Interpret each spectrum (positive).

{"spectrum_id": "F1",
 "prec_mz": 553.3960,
 "data": [[263.196,8.1,"C15H28NaO2+"],[298.346,6.4],[313.182,100.0],[314.184,20.9],[315.178,7.5],[550.624,12.5],[551.625,8.9],[553.397,17.4]]}
Interpretation: Best ion formula, uncertain: C30H58NaO5S+. A better scan would help confirm this. Confidence 0.68. Retention 461 s.
Ranked candidates for C30H58O5S [M+Na]+: Didodecyl 3,3'-sulphinylbispropionate, CCCCCCCCCCCCOC(=O)CC[S+]([O-])CCC(=O)OCCCCCCCCCCCC (0.24); other (0.76)

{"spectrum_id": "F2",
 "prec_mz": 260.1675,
 "data": [[104.053,2.0],[115.058,3.0],[133.049,2.7],[146.060,7.2,"C9H8NO+"],[147.069,14.6],[148.074,2.6],[159.075,4.9],[162.064,2.5],[175.061,47.1],[176.062,3.9],[177.072,3.0],[184.107,3.8],[186.054,4.5],[188.071,10.2,"C11H10NO2+ (loss of C5H12)"],[189.078,5.1],[190.081,2.4],[202.091,3.2],[204.099,2.8],[217.065,3.7],[229.185,2.8],[258.148,3.7],[260.166,100.0,"precursor"]]}
Interpretation: Likely formula C16H21NO2 ([M+H]+, ion C16H22NO2+). Confidence 0.76. Retention 482 s.
Ranked candidates for C16H21NO2 [M+H]+: 2-heptyl-3-hydroxy-4(1H)-Quinolone, CCCCCCCc1nc2ccccc2c(O)c1O (0.38); other (0.62)

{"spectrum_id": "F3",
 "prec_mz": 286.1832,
 "data": [[104.047,7.5],[130.066,14.3,"C9H8N+"],[132.088,7.3],[146.057,15.5],[147.064,9.2],[157.080,6.3],[158.056,6.1],[159.073,16.4],[160.042,5.6],[161.084,5.6],[172.075,12.4,"C11H10NO+"],[173.078,5.2],[175.061,88.0],[176.065,19.0],[177.075,4.7],[184.077,3.3],[186.055,100.0,"C11H8NO2+"],[186.241,4.5],[187.064,5.9],[188.072,35.2,"C11H10NO2+ (loss of C7H14)"],[189.085,10.8],[196.066,5.2],[200.069,17.6,"C12H10NO2+ (loss of C6H14)"],[201.082,5.2],[202.080,3.1],[214.087,11.3,"C13H12NO2+ (loss of C5H12)"],[224.118,4.9],[242.119,4.5,"C15H16NO2+ (loss of C3H8)"],[243.241,5.6],[254.747,10.1],[284.335,6.1]]}
Interpretation: Likely formula C18H23NO2 ([M+H]+, ion C18H24NO2+). Class: Quinolines and derivatives. Confidence 0.75. Retention 478 s.
Ranked candidates for C18H23NO2 [M+H]+: 1-hydroxy-2-(non-1-en-1-yl)quinolin-4-one, CCCCCCCC=Cc1cc(=O)c2ccccc2n1O (0.38); 1-hydroxy-2-[(E)-non-2-enyl]quinolin-4-one, CCCCCCC=CCc1cc(=O)c2ccccc2n1O (0.04); other (0.58)

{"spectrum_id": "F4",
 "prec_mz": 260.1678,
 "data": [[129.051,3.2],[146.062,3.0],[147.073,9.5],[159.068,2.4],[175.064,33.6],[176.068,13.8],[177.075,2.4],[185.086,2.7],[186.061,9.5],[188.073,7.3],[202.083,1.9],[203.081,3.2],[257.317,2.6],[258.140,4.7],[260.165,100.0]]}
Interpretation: [M+H]+ of C16H21NO2; best candidate, uncertain: 2-heptyl-3-hydroxy-4(1H)-Quinolone, CCCCCCCc1nc2ccccc2c(O)c1O. Retention 476 s.

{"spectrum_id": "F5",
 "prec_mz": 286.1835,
 "data": [[104.047,5.6],[113.056,6.0],[131.071,4.2],[146.054,18.0],[147.063,10.0],[148.074,4.2,"C9H10NO+"],[159.064,20.0],[160.079,6.0],[162.050,8.8],[170.063,5.8],[173.086,4.6],[174.065,10.2],[175.064,100.0],[176.062,5.2],[183.070,5.0],[185.092,4.0],[186.056,82.6,"C11H8NO2+"],[187.056,6.8],[188.067,41.1],[189.069,5.8],[198.092,8.0,"C13H12NO+ (loss of C5H12O)"],[199.089,4.2],[200.071,18.6,"C12H10NO2+ (loss of C6H14)"],[202.085,18.0,"C12H12NO2+ (loss of C6H12)"],[210.116,5.6],[214.126,4.6],[216.108,5.0],[254.146,3.8],[271.095,4.4],[273.156,6.0]]}
Interpretation: Best ion formula, uncertain: C18H24NO2+. A better scan would help confirm this. Confidence 0.78. Retention 480 s.
Ranked candidates for C18H23NO2 [M+H]+: 1-hydroxy-2-(non-1-en-1-yl)quinolin-4-one, CCCCCCCC=Cc1cc(=O)c2ccccc2n1O (0.11); CCCCCCCC=Cc1[nH]c2ccccc2c(=O)c1O (in silico) (0.06); other (0.83)

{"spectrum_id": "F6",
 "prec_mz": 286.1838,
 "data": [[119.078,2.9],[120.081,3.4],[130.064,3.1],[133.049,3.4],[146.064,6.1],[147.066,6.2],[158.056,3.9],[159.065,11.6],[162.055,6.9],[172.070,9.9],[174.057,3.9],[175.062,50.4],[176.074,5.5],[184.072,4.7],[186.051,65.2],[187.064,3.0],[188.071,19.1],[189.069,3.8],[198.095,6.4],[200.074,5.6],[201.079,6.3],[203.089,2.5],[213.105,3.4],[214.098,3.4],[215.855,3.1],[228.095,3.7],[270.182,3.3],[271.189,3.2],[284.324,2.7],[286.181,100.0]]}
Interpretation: Best ion formula, uncertain: C18H24NO2+. A better scan would help confirm this. Retention 457 s.

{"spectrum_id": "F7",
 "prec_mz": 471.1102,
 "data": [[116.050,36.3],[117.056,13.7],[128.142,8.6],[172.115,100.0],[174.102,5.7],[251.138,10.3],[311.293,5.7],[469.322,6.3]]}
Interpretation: Best ion formula, uncertain: C26H16N4NaO4+. This ion alone may not settle the call. Retention 476 s.

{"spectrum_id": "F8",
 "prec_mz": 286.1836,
 "data": [[119.078,6.9],[130.045,5.0],[132.044,7.3,"C8H6NO+"],[146.066,12.4],[147.067,17.2],[156.083,6.4],[158.097,6.0,"C11H12N+"],[159.064,8.2],[160.077,5.0,"C10H10NO+"],[174.059,7.8],[175.063,100.0],[176.066,16.0],[183.065,7.1],[184.093,7.1],[185.079,6.6],[186.056,76.2,"C11H8NO2+"],[187.058,12.1],[188.069,28.4,"C11H10NO2+ (loss of C7H14)"],[189.079,23.6],[198.091,14.2,"C13H12NO+ (loss of C5H12O)"],[199.113,5.3,"C14H15O+ (loss of C4H9NO)"],[200.072,6.0,"C12H10NO2+ (loss of C6H14)"],[201.078,9.8],[202.082,20.1],[203.099,4.3],[210.126,5.5,"C15H16N+ (loss of C3H8O2)"],[214.099,5.5],[221.948,5.3],[225.112,5.0]]}
Interpretation: Best ion formula, uncertain: C18H24NO2+. A better scan would help confirm this. Confidence 0.56. Retention 449 s.
Ranked candidates for C18H23NO2 [M+H]+: 1-hydroxy-2-(non-1-en-1-yl)quinolin-4-one, CCCCCCCC=Cc1cc(=O)c2ccccc2n1O (0.20); CCCCCCCC=Cc1[nH]c2ccccc2c(=O)c1O (in silico) (0.04); other (0.76)

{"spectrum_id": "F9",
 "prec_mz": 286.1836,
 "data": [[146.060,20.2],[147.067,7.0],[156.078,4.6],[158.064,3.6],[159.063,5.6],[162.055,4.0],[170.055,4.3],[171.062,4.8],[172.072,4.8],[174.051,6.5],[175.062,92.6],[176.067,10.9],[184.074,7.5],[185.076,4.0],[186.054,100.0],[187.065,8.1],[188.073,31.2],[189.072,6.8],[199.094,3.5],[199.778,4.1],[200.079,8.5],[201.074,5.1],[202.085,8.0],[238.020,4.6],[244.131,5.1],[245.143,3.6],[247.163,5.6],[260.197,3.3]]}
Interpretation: Probably not a sample metabolite as such: calcium adduct ion, CaC15H29NNa+. Confidence 0.79. Retention 468 s.

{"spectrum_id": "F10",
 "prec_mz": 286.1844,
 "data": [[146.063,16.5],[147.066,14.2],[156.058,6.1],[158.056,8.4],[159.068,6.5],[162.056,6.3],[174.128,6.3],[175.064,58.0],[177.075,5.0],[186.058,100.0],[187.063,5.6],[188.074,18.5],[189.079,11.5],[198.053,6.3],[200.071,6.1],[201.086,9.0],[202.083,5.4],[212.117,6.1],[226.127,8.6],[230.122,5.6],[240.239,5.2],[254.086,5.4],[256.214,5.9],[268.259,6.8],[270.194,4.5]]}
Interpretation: Probably not a sample metabolite as such: calcium adduct ion, CaC17H28N+. Confidence 0.81. Retention 447 s.

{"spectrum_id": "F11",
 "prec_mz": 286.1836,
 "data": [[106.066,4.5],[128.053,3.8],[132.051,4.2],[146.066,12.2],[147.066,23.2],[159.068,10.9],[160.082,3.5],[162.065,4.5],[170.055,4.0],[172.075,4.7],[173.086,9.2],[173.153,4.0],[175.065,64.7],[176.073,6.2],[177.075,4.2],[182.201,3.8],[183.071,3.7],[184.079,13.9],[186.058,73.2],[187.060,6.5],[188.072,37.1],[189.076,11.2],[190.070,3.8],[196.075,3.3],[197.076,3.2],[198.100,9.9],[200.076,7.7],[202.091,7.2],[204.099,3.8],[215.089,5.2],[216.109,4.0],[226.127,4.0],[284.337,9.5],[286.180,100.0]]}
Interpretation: Ion formula C18H24NO2+; adduct and structure open. A better scan would help confirm this. Much of the strong signal is not assigned to this ion. Retention 462 s.

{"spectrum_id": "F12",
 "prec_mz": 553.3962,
 "data": [[263.196,4.1,"C15H28NaO2+"],[280.996,3.8],[288.190,5.1],[296.319,3.3],[298.347,8.9],[312.160,5.1],[313.180,100.0],[314.181,21.2],[315.177,8.1],[344.241,3.0],[529.513,3.2],[550.627,32.0],[551.375,4.6],[551.627,10.6]]}
Interpretation: Best ion formula, uncertain: C30H58NaO5S+. A better scan would help confirm this. Confidence 0.64. Retention 457 s.
Ranked candidates for C30H58O5S [M+Na]+: Didodecyl 3,3'-sulphinylbispropionate, CCCCCCCCCCCCOC(=O)CC[S+]([O-])CCC(=O)OCCCCCCCCCCCC (0.20); other (0.80)

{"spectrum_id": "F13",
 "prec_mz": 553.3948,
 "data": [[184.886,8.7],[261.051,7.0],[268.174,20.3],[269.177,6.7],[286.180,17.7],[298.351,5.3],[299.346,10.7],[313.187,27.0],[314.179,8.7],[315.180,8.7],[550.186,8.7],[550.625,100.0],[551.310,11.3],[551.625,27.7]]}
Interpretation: Best ion formula, uncertain: C30H58NaO5S+. Much of the strong signal is not assigned to this ion. Retention 468 s.

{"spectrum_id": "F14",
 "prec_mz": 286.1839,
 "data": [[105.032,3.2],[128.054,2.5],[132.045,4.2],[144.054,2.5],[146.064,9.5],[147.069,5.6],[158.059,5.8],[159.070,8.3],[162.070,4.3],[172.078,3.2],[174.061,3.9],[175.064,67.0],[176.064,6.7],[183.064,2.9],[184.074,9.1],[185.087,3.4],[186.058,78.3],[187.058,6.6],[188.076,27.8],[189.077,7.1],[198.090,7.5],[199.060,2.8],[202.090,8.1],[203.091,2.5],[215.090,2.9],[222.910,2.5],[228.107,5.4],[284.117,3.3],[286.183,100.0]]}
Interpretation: Probably not a sample metabolite as such: calcium adduct ion, CaC14H30O3+. Confidence 0.54. Retention 451 s.

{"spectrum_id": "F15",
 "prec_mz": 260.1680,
 "data": [[129.036,1.8],[130.074,1.9],[132.044,3.0,"C8H6NO+"],[146.062,9.8,"C9H8NO+"],[147.069,5.3],[148.074,2.2],[159.060,2.8],[161.051,2.7],[162.048,2.8],[172.073,5.2],[173.082,2.7],[175.064,38.8],[176.067,8.1],[177.092,1.9,"C11H13O2+ (loss of C5H9N)"],[186.054,6.8],[187.053,2.7],[188.069,10.0,"C11H10NO2+ (loss of C5H12)"],[189.076,3.1],[191.082,2.3],[213.083,2.3],[245.114,2.9],[257.747,2.0],[258.146,2.7],[260.164,100.0,"precursor"]]}
Interpretation: Likely formula C16H21NO2 ([M+H]+, ion C16H22NO2+). Confidence 0.75. Retention 462 s.
Ranked candidates for C16H21NO2 [M+H]+: 2-heptyl-3-hydroxy-4(1H)-Quinolone, CCCCCCCc1nc2ccccc2c(O)c1O (0.24); other (0.76)

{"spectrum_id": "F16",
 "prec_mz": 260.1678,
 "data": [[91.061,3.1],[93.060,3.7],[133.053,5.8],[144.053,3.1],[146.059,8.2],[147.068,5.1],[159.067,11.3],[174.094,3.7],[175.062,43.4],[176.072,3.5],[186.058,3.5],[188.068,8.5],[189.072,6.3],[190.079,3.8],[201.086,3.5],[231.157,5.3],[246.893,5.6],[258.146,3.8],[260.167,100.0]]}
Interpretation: Probably not a sample metabolite as such: calcium adduct ion, CaC15H26N+. Confidence 0.68. Retention 444 s.

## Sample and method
Sample origin: Pseudomonas aeruginosa
Mass spectrometer: microTOF LC
Strain: PA14
Genotype: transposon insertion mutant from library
Extract: ethyl acetate/methanol
Title: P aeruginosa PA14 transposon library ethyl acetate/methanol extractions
